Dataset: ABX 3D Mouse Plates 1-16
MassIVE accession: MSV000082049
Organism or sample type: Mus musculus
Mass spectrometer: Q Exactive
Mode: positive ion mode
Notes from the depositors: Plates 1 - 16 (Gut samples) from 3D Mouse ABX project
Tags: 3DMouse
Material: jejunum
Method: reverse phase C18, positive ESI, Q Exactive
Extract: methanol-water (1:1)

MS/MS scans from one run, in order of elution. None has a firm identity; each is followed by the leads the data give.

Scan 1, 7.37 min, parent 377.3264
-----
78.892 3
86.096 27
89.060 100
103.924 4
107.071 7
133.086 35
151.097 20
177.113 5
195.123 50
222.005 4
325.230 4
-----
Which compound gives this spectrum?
Low-mass fragments fit 151.097 C6H15O4+, 133.086 C6H13O3+, 107.071 C4H11O3+, 89.060 C4H9O2+, 86.096 C5H12N+. Possible markers: 133.086 (polyethylene glycol unit), 89.060 (polyethylene glycol unit), 86.096 (leucine or isoleucine immonium).

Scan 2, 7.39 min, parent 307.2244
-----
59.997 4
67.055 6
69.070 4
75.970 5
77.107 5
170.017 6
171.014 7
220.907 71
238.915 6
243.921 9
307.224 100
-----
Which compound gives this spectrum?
Best ion formula, uncertain: C17H32NaO3+. Another ion of the same compound would help confirm this.

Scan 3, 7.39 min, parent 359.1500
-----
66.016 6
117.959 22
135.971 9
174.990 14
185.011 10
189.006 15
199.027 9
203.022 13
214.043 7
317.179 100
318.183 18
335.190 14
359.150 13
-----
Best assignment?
Best ion formula, uncertain: C20H23O6+. May be an in-source fragment. Some main peaks are unassigned, so the spectrum may be mixed.

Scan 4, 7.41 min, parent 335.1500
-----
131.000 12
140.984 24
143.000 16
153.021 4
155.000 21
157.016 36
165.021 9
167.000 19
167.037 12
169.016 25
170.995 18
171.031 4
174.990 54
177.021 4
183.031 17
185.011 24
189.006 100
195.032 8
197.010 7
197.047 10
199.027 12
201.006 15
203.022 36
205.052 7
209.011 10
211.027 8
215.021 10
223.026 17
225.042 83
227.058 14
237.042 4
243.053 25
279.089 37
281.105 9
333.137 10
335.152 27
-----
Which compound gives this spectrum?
Likely nickel adduct ion: NiC16H27N3O+.

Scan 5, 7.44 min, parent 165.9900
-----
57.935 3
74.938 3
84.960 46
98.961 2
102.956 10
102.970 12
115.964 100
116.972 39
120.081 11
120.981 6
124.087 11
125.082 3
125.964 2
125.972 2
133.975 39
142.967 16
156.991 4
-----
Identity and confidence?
Reads as inorganic or metal-containing ion.

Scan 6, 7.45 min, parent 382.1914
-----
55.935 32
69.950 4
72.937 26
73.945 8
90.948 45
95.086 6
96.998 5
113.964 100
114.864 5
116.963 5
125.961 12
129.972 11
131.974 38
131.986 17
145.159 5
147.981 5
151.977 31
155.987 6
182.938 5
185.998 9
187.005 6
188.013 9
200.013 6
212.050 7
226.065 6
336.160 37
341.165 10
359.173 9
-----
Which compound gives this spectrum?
Likely iron adduct ion: FeC18H34N2O3+.

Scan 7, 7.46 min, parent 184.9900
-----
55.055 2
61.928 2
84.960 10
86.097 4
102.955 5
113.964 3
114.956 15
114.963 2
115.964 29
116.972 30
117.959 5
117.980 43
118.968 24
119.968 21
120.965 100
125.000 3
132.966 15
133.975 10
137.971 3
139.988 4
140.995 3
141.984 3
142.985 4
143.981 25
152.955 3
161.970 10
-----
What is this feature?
Reads as inorganic or metal-containing ion.

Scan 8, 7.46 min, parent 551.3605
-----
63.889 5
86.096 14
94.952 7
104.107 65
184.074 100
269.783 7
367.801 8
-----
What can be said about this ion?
Low-mass fragments fit 104.107 C5H14NO+, 86.096 C5H12N+. Possible markers: 104.107 (choline).

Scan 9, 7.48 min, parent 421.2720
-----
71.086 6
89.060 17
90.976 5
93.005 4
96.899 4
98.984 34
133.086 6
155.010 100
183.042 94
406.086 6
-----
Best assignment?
Best ion formula, uncertain: C21H42O6P+.
Peaks: 71.086 = C5H11+; 98.984 = H4O4P+; 155.010 = C3H8O5P+; 183.042 = C5H12O5P+

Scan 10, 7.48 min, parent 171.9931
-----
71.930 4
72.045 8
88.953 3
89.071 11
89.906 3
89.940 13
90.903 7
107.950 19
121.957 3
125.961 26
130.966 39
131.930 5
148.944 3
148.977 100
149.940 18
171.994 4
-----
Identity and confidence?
Reads as inorganic or metal-containing ion.

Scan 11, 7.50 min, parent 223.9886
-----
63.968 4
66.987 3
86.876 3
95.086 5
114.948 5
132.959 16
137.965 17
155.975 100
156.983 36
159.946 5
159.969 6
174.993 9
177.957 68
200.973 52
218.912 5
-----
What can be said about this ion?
Reads as inorganic or metal-containing ion.

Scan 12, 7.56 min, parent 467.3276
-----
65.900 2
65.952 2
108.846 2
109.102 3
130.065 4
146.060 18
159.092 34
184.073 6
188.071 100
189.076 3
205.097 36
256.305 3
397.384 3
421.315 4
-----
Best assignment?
Tentatively the lipid FA 18:2 amide of tryptophan (C29H42N2O3, [M+H]+).
Peaks: 130.065 = C9H8N+; 146.060 = C9H8NO+; 159.092 = C10H11N2+; 188.071 = C11H10NO2+; 205.097 = C11H13N2O2+

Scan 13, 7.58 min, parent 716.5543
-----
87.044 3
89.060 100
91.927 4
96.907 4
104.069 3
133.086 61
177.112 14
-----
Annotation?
C36H78NO12+; most likely C36H74O12 as [M+NH4]+. No structure assigned.
Peaks: 89.060 = C4H9O2+; 133.086 = C6H13O3+; 177.112 = C8H17O4+
Candidates for C36H74O12 [M+NH4]+, with the chance of each: CCCCCCCCCCCCCCOCCOCCOCCOCCOCCOCCOCCOCCOCCOCCOCCO (0.46); other (0.54)

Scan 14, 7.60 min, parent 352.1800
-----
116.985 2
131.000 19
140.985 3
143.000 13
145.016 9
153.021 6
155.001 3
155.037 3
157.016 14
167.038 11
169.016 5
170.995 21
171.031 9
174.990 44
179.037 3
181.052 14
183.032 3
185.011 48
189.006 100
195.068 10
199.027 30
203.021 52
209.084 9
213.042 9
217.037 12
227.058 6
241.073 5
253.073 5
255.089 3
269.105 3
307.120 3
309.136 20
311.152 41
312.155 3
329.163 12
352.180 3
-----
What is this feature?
Reads as metal adduct ion.

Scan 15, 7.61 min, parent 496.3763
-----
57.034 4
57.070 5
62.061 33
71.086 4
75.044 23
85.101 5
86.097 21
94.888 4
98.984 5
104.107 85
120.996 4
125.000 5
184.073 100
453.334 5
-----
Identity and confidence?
Tentatively the lipid LPC O-17:0 (C25H54NO6P, [M+H]+).
Peaks: 57.070 = C4H9+; 62.061 = C2H8NO+; 71.086 = C5H11+; 75.044 = C3H7O2+; 85.101 = C6H13+; 86.097 = C5H12N+; 98.984 = H4O4P+; 104.107 = C5H14NO+; 125.000 = C2H6O4P+; 184.073 = C5H15NO4P+; 453.334 = C23H50O6P+ (loss of C2H5N)
